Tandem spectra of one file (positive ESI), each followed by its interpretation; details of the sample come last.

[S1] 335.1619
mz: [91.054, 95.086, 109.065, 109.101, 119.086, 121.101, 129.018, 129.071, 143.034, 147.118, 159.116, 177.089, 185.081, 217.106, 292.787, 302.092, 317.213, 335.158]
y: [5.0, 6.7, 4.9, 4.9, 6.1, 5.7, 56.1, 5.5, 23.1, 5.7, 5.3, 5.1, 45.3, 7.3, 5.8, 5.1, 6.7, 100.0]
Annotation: Small ions: 159.116 C12H15+, 147.118 C11H15+, 129.071 C10H9+, 121.101 C9H13+, 119.086 C9H11+, 109.101 C8H13+, 95.086 C7H11+, 91.054 C7H7+. Candidate ion formulas, none certain: C15H28O6P+ (77% of fragment height). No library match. tR 4.9 min.

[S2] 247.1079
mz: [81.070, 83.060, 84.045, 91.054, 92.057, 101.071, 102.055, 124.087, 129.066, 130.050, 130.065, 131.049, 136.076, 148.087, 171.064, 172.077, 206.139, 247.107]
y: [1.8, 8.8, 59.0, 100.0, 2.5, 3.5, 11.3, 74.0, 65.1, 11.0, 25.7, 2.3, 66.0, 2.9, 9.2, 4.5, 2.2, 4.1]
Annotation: [M+H]+ of C13H14N2O3, probably Antineoplaston A10, O=C1CCC(NC(=O)Cc2ccccc2)C(=O)N1. (p = 0.78). tR 4.9 min.
Chance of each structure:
78% Antineoplaston A10, O=C1CCC(NC(=O)Cc2ccccc2)C(=O)N1 as [M+H]+
14% Phenylacetylglutamine, NC(=O)CCC(NC(=O)Cc1ccccc1)C(=O)O as [M+H-H2O]+
8% other
Assigned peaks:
247.107 = precursor
136.076 = C8H10NO+ from *NC(=O)Cc1ccccc1
130.065 = C9H8N+
130.050 = C5H8NO3+
129.066 = C5H9N2O2+ from *NC1CCC(=O)NC1=O
102.055 = C4H8NO2+
91.054 = C7H7+ benzyl/tropylium
84.045 = C4H6NO+
83.060 = C4H7N2+

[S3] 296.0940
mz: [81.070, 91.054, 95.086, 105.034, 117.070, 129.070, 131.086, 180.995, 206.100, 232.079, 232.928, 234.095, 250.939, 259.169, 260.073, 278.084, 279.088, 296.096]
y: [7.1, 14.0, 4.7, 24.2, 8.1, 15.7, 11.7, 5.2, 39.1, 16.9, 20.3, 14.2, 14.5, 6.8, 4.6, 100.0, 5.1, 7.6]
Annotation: Losses from the precursor: H2O to 278.084, CH2O2 + H2O to 232.079. Small ions: 131.086 C10H11+, 129.070 C10H9+, 117.070 C9H9+, 91.054 C7H7+, 81.070 C6H9+. Candidate ion formulas, none certain: C14H18NO4S+ (79% of fragment height). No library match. tR 4.8 min.

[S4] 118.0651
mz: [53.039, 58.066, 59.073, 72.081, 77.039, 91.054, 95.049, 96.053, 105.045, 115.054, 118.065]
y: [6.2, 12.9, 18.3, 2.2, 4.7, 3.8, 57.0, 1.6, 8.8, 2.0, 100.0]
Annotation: Best ion formula, uncertain: C8H8N+. tR 4.9 min.

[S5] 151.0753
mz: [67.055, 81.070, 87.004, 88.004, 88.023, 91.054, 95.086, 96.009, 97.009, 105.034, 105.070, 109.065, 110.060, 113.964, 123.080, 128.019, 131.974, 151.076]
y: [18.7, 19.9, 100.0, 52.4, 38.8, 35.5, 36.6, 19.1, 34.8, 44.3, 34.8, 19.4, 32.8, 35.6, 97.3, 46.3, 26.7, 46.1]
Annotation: C9H11O2+; most likely C9H10O2 as [M+H]+. No structure assigned. tR 4.8 min.

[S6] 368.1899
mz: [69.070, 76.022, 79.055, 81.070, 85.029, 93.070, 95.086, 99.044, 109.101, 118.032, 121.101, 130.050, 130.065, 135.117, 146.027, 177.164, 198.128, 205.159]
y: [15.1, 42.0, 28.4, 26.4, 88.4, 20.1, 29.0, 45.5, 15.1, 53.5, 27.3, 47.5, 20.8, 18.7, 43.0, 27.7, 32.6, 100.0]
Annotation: Best ion formula, uncertain: C19H30NO4S+. (p = 0.76). tR 4.8 min.
Assigned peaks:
205.159 = C14H21O+
198.128 = C14H16N+
177.164 = C13H21+
146.027 = C5H8NO2S+
135.117 = C10H15+
130.065 = C9H8N+
130.050 = C5H8NO3+
121.101 = C9H13+
118.032 = C4H8NOS+
109.101 = C8H13+
99.044 = C5H7O2+
95.086 = C7H11+
93.070 = C7H9+
85.029 = C4H5O2+
81.070 = C6H9+
79.055 = C6H7+
76.022 = C2H6NS+
69.070 = C5H9+

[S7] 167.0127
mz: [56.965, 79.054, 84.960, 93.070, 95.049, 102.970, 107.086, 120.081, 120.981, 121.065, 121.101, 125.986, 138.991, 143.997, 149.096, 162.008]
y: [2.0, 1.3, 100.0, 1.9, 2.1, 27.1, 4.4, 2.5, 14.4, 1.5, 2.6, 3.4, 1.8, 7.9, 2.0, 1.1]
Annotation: Likely inorganic or metal-containing ion. (p = 0.80). tR 4.9 min.

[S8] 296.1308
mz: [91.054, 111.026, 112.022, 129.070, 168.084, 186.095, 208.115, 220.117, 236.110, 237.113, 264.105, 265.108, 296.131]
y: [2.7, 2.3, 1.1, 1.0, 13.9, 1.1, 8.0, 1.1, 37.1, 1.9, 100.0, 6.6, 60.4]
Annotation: Losses from the precursor: CH4O to 264.105, C2H4O2 to 236.110. Candidate ion formulas, none certain: C15H22NO3S+ (88% of fragment height). Top candidate: [M+H]+ of C15H21NO3S. If C15H22NO3S+: fragments: 264.105 C14H18NO2S+, 236.110 C13H18NOS+, 208.115 C12H18NS+, 168.084 C9H14NS+. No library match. tR 5.0 min.

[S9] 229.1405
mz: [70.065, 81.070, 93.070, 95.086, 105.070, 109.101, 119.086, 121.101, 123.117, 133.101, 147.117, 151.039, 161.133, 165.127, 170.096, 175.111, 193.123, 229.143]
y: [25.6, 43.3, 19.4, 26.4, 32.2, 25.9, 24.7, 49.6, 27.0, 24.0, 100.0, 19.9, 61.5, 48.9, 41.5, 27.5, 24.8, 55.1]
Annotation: No confident formula. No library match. tR 4.9 min.

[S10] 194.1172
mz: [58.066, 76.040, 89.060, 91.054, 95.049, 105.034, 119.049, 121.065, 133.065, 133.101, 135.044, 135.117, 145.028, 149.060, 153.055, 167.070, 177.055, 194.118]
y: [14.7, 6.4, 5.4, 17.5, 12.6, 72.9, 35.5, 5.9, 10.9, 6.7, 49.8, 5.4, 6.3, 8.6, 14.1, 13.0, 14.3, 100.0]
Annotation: Best ion formula, uncertain: C11H16NO2+. (p = 0.57). tR 5.0 min.
Assigned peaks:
194.118 = precursor
149.060 = C9H9O2+
135.117 = C10H15+
135.044 = C8H7O2+
133.101 = C10H13+
133.065 = C9H9O+
121.065 = C8H9O+
119.049 = C8H7O+
105.034 = C7H5O+
95.049 = C6H7O+
91.054 = C7H7+
76.040 = C2H6NO2+
58.066 = C3H8N+

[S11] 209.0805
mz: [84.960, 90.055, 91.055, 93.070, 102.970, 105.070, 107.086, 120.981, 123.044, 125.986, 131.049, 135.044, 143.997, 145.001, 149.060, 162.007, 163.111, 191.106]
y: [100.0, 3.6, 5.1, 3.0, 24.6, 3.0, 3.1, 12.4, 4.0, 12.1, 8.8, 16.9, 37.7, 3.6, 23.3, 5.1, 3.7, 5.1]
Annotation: Best ion formula, uncertain: C11H13O4+. The call may need more than this one scan. Some main peaks are unassigned, so the spectrum may be mixed. tR 4.8 min.

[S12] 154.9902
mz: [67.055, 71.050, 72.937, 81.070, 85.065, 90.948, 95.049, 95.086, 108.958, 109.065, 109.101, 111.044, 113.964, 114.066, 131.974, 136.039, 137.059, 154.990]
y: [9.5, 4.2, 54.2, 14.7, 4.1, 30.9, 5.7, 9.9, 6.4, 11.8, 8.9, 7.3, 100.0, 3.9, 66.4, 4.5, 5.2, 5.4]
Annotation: Likely inorganic or metal-containing ion. (p = 0.80). tR 4.8 min.

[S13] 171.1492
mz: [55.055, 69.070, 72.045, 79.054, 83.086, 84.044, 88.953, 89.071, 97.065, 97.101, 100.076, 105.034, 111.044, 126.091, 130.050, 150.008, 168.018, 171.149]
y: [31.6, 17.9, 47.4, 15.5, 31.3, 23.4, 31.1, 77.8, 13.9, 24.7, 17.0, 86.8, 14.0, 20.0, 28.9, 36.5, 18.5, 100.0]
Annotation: C9H19N2O+; most likely C9H18N2O as [M+H]+. No structure assigned. A better scan would help confirm this. (p = 0.87). tR 4.8 min.
Assigned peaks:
171.149 = precursor
126.091 = C7H12NO+
100.076 = C5H10NO+
97.101 = C7H13+
97.065 = C6H9O+
89.071 = C3H9N2O+
84.044 = C4H6NO+
83.086 = C6H11+
79.054 = C6H7+
72.045 = C3H6NO+
69.070 = C5H9+
55.055 = C4H7+

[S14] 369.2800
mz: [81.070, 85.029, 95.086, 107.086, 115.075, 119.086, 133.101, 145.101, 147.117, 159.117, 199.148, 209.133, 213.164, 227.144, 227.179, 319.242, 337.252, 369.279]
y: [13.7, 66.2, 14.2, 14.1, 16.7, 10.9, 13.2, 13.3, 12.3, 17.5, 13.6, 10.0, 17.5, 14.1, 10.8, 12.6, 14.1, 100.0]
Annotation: C25H37O2+; most likely C25H40O4 as [M+H-2H2O]+. No structure assigned. (p = 0.74). tR 4.9 min.
Assigned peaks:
369.279 = precursor
337.252 = C24H33O+
319.242 = C24H31+
227.179 = C17H23+
227.144 = C16H19O+
213.164 = C16H21+
209.133 = C16H17+
199.148 = C15H19+
159.117 = C12H15+
147.117 = C11H15+
145.101 = C11H13+
133.101 = C10H13+
119.086 = C9H11+
115.075 = C6H11O2+
107.086 = C8H11+
95.086 = C7H11+
85.029 = C4H5O2+
81.070 = C6H9+

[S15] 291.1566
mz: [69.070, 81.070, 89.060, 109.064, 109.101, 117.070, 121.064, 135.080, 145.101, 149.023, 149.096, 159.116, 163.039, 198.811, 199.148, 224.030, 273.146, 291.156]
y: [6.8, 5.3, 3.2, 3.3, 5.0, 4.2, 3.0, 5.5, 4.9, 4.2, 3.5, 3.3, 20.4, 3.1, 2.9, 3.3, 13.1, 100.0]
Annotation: Best ion formula, uncertain: C15H24NaO4+. (p = 0.70). tR 4.8 min.
Assigned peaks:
291.156 = precursor
273.146 = C15H22NaO3+
199.148 = C15H19+
149.096 = C10H13O+
145.101 = C11H13+
135.080 = C9H11O+
117.070 = C9H9+
109.101 = C8H13+
109.064 = C7H9O+
81.070 = C6H9+
69.070 = C5H9+

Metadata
Source: Homo sapiens
Acquired on: Q Exactive
Clinical group: healthy
Material: urine
Extract: methanol
Method: C18 positive ESI, Q Exactive
Data set: Amerindians UrbanizationGradient
